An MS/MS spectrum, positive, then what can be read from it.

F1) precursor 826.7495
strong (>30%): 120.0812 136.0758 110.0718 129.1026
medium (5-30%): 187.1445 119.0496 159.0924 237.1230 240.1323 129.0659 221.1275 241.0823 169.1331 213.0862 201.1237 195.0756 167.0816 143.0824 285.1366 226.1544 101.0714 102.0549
Low-mass fragments fit 129.1026 C6H13N2O+, 129.0659 C5H9N2O2+, 120.0812 C8H10N+, 102.0549 C4H8NO2+, 101.0714 C4H9N2O+. Commonly read as 120.0812 (phenylalanine immonium), though other structures fit. The spectrum may be mixed. Retention time: 10.5 min. CE 15.

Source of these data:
Instrument: Waters SYNAPT G2-S
